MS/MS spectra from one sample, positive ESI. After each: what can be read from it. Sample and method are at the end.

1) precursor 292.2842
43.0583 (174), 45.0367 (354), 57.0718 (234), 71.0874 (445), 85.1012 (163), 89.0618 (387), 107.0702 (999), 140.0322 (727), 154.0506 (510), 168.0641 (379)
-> Best ion formula, uncertain: C16H38NO3+. It comes off at 8.2 min.

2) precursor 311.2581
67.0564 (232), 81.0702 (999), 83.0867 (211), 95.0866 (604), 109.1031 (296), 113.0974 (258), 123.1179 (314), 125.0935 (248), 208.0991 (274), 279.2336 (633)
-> The ion is C19H35O3+. This scan alone may not settle the call. Confidence 0.98. It comes off at 8.1 min.
Peaks:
- 81.0702 C6H9+
- 95.0866 C7H11+
- 123.1179 C9H15+
- 279.2336 C18H31O2+
Candidates, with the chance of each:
- 0.06 S-Methoprene, COC(C)(C)CCCC(C)CC=CC(C)=CC(=O)OC(C)C as [M+H]+
- 0.05 Avocadene 1-acetate, C=CCCCCCCCCCCCC(O)CC(O)COC(C)=O as [M+H-H2O]+
- 0.89 none of these

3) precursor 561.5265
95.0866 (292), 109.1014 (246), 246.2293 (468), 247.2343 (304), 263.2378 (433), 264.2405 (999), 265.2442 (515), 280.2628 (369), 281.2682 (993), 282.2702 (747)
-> Best ion formula, uncertain: C36H67N2O2+. What was isolated is the M+2 isotope of that ion. It comes off at 8.3 min.

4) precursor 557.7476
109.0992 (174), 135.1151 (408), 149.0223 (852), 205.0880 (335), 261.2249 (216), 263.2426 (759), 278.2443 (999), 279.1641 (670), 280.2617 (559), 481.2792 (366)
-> Formula: undetermined. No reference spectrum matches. It comes off at 8.3 min.

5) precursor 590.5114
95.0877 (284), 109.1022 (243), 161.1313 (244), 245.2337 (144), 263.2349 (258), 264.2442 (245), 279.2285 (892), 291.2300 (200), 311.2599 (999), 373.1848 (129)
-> Best ion formula, uncertain: C37H68NO4+. This scan alone may not settle the call. It comes off at 8.3 min.

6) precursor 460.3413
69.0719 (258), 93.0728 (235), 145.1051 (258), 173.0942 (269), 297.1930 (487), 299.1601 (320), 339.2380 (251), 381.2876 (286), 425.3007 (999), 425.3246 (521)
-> Best ion formula, uncertain: C28H46NO4+. It comes off at 8.2 min.

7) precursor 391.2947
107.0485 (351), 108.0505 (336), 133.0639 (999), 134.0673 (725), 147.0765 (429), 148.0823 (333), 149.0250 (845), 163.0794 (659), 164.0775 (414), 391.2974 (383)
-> Low-mass fragments fit 147.0765 C5H11N2O3+. Formula: undetermined. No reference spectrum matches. It comes off at 8.2 min.

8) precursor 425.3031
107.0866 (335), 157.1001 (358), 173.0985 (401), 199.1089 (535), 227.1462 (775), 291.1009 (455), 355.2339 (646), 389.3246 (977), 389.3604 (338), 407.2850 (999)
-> Low-mass fragments fit 107.0866 C8H11+. Formula: undetermined. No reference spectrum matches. It comes off at 8.2 min.

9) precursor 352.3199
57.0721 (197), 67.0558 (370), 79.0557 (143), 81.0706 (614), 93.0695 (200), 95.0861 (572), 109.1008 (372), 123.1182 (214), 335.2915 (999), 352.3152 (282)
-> The ion is C22H42NO2+. Likely class: Fatty Acyls. Confidence 1.00. It comes off at 8.2 min.
Peaks:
- 81.0706 C6H9+
- 93.0695 C7H9+
- 95.0861 C7H11+
- 109.1008 C8H13+

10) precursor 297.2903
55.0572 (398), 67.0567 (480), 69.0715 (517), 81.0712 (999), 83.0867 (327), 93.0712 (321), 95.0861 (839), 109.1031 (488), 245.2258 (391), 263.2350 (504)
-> The ion is C18H37N2O+. This ion alone may not settle the call. Confidence 0.98. It comes off at 8.3 min.
Peaks:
- 83.0867 C6H11+
- 95.0861 C7H11+

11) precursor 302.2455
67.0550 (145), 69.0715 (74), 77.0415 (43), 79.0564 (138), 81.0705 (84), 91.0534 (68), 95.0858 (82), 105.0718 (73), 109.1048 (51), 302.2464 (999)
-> The ion is C18H33NNaO+. This ion alone may not settle the call. It comes off at 8.3 min.

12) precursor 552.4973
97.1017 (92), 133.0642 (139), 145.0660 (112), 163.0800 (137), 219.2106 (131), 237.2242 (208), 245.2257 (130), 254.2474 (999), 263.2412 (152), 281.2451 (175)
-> Best ion formula, uncertain: C34H66NO4+. This scan alone may not settle the call. Confidence 0.79. It comes off at 8.1 min.
Peaks:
- 97.1017 C7H13+
- 133.0642 C9H9O+
- 145.0660 C10H9O+
- 219.2106 C16H27+
- 245.2257 C18H29+
- 254.2474 C16H32NO+

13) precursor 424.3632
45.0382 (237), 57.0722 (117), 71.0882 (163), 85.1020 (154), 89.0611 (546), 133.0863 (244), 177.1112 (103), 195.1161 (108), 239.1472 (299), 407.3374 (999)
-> [M+NH4]+ of C22H46O6; probably Laureth-5, CCCCCCCCCCCCOCCOCCOCCOCCOCCO or a near isomer. Likely class: Organooxygen compounds. This scan alone may not settle the call. Confidence 0.72. It comes off at 8.1 min.
Peaks:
- 85.1020 C6H13+
- 407.3374 C22H47O6+
Candidates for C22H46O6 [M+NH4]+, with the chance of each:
- 0.44 Laureth-5, CCCCCCCCCCCCOCCOCCOCCOCCOCCO
- 0.15 CCCCCCCCCCC(C)OCCOCCOCCOCCOCCO
- 0.08 CCCCCCCCCC(CC)OCCOCCOCCOCCOCCO
- 0.04 CCCCCCCC(CCCC)OCCOCCOCCOCCOCCO
- 0.29 none of these

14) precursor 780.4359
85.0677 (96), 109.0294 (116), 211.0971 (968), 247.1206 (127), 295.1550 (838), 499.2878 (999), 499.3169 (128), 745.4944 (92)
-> Tentatively CCC(C)C(=O)OC1C(COC(=O)CC(C)C)OC(COC(=O)CC(C)C)(OC2OC(CO)C(O)C(O)C2OC(=O)CC(C)C)C1OC(=O)CC(C)C or a related isomer (C37H62O16, [M+NH4]+). Likely class: Saccharolipids. Confidence 0.52. It comes off at 8.1 min.
Peaks:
- 109.0294 C6H5O2+
- 211.0971 C11H15O4+
- 247.1206 C14H17NO3+•
- 295.1550 C16H23O5+
- 499.2878 C26H43O9+
- 499.3169 C26H45NO8+•
Candidates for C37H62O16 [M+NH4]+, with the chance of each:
- 0.07 CC(C)CC(=O)OCC1OC(COC(=O)CC(C)C)(OC2OC(CO)C(O)C(O)C2OC(=O)CC(C)C)C(OC(=O)CC(C)C)C1OC(=O)CC(C)C
- 0.05 CCC(C)C(=O)OC1C(COC(=O)CC(C)C)OC(COC(=O)CC(C)C)(OC2OC(CO)C(O)C(O)C2OC(=O)CC(C)C)C1OC(=O)CC(C)C
- 0.04 CCC(C)C(=O)OCC1(OC2OC(CO)C(O)C(O)C2OC(=O)CC(C)C)OC(COC(=O)CC(C)C)C(OC(=O)CC(C)C)C1OC(=O)CC(C)C
- 0.84 none of these

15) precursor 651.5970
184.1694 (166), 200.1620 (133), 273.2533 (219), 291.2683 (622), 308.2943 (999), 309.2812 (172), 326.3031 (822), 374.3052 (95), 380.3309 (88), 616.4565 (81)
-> Possibly a dimer of the ion at 326.3031. Formula: undetermined. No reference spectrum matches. It comes off at 8.2 min.

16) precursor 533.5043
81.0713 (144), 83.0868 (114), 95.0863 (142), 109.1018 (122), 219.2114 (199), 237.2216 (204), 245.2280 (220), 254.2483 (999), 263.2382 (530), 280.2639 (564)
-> Ranked ion formulas (unconfirmed): C34H65N2O2+ 0.63. Assuming C34H65N2O2+: main product ions: 280.2639 C18H34NO+, 263.2382 C18H31O+, 254.2483 C16H32NO+, 245.2280 C18H29+, 237.2216 C16H29O+, 219.2114 C16H27+, 109.1018 C8H13+, 95.0863 C7H11+. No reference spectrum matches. It comes off at 8.3 min.

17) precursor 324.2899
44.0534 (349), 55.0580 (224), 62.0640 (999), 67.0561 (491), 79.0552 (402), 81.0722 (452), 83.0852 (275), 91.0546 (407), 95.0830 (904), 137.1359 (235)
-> The ion is C20H38NO2+. Much of the strong signal is not assigned to this ion. It comes off at 8.2 min.

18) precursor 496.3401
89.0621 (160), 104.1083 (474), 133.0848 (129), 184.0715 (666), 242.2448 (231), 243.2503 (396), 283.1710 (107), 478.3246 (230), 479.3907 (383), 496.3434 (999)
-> The ion is C24H51NO7P+. This scan alone may not settle the call. It comes off at 8.2 min.

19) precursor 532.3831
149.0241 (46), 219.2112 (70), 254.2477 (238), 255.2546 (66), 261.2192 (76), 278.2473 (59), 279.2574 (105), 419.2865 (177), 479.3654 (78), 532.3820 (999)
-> Formula: undetermined. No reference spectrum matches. It comes off at 8.2 min.

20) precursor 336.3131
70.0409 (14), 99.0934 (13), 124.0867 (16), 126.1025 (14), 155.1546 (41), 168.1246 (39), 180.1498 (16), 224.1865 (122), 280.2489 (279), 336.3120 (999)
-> Tentatively 2-N,2-N,4-N,4-N-tetrabutyl-1,3,5-triazine-2,4-diamine, CCCCN(CCCC)c1ncnc(N(CCCC)CCCC)n1 (C19H37N5, [M+H]+). Confidence 0.59. It comes off at 8.3 min.
Peaks:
- 124.0867 C6H10N3+
- 126.1025 C6H12N3+
- 155.1546 C9H19N2+
- 168.1246 C7H14N5+
- 180.1498 C10H18N3+
- 224.1865 C11H22N5+
- 280.2489 C15H30N5+
- 336.3120 C19H38N5+ (precursor)
Candidates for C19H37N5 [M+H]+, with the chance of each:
- 0.59 2-N,2-N,4-N,4-N-tetrabutyl-1,3,5-triazine-2,4-diamine, CCCCN(CCCC)c1ncnc(N(CCCC)CCCC)n1
- 0.03 CC(C)CN(CC(C)C)c1ncnc(N(CC(C)C)CC(C)C)n1 (in silico)
- 0.38 none of these

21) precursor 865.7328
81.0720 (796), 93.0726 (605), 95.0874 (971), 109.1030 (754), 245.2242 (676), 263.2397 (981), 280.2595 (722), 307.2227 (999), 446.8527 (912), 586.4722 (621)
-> Formula: undetermined. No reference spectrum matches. It comes off at 8.3 min.

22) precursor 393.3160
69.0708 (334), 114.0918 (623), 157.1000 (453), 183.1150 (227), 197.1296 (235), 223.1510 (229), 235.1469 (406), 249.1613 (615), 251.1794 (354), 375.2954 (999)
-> Best ion formula, uncertain: C28H41O+. This scan alone may not settle the call. Much of the strong signal is not assigned to this ion. It comes off at 8.3 min.

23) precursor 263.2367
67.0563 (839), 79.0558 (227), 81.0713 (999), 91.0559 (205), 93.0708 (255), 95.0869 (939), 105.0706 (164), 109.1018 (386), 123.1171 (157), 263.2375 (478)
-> The ion is C18H31O+. This ion alone may not settle the call. It comes off at 8.3 min.

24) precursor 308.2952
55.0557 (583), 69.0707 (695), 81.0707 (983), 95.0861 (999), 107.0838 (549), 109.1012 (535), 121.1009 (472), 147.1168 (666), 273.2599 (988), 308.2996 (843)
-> Ranked ion formulas (unconfirmed): C20H38NO+ 0.67. If right, neutral C20H37NO, [M+H]+. Assuming C20H38NO+: assigned ions: 273.2599 C20H33+, 147.1168 C11H15+, 121.1009 C9H13+, 109.1012 C8H13+, 95.0861 C7H11+, 81.0707 C6H9+, 69.0707 C5H9+. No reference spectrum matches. It comes off at 8.1 min.

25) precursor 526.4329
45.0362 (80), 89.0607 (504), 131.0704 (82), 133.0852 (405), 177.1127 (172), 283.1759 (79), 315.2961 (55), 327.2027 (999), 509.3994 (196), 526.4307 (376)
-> Ion C27H60NO8+, likely [M+NH4]+ of C27H56O8; structure open. Likely class: Organooxygen compounds. Confidence 0.89. It comes off at 8.3 min.
Peaks:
- 131.0704 C6H11O3+
- 283.1759 C12H27O7+
- 327.2027 C14H31O8+
- 526.4307 C27H60NO8+ (precursor)

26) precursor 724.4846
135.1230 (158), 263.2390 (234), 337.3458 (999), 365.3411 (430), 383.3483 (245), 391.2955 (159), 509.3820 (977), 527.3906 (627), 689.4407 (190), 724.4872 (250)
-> Formula: undetermined. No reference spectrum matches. It comes off at 8.3 min.

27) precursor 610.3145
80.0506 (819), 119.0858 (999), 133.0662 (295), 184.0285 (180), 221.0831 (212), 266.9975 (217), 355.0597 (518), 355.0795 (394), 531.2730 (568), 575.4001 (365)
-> Low-mass fragments fit 119.0858 C9H11+, 80.0506 C5H6N+. Formula: undetermined. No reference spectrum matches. It comes off at 8.1 min.

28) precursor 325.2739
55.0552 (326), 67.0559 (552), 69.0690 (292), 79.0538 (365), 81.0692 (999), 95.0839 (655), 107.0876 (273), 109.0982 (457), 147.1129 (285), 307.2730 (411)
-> The ion is C20H37O3+. This scan alone may not settle the call. It comes off at 8.2 min.

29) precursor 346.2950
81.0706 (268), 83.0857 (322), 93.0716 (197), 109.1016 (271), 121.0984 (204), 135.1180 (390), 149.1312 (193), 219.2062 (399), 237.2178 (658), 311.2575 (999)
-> Tentatively the lipid MG 16:1 (C19H36O4, [M+NH4]+). This ion alone may not settle the call. Confidence 0.56. It comes off at 8.2 min.
Peaks:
- 81.0706 C6H9+
- 83.0857 C6H11+
- 109.1016 C8H13+
- 135.1180 C10H15+
- 311.2575 C19H35O3+

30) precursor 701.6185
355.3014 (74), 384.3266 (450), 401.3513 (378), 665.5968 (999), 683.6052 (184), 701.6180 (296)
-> Tentatively CCCCCCC(O)CCCCCCCCCCC(=O)NCc1cccc(CNC(=O)CCCCCCCCCCC(O)CCCCCC)c1 or a related isomer (C44H80N2O4, [M+H]+). Likely class: Fatty Acyls. Confidence 0.55. It comes off at 8.3 min.
Peaks:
- 355.3014 C25H39O+
- 384.3266 C26H42NO+
- 401.3513 C26H45N2O+
- 665.5968 C44H77N2O2+
- 683.6052 C44H79N2O3+
- 701.6180 C44H81N2O4+ (precursor)
Candidates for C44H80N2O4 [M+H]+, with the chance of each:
- 0.55 CCCCCCC(O)CCCCCCCCCCC(=O)NCc1cccc(CNC(=O)CCCCCCCCCCC(O)CCCCCC)c1
- 0.05 CCCCCCC(O)CCCCCCCCCCC(=O)NCc1ccc(CNC(=O)CCCCCCCCCCC(O)CCCCCC)cc1
- 0.40 none of these

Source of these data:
Source given for the study: unidentified soil organisms
Instrument: TripleTOF 5600
Run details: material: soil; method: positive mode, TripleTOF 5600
Dataset: Nitrogen deposition soil samples
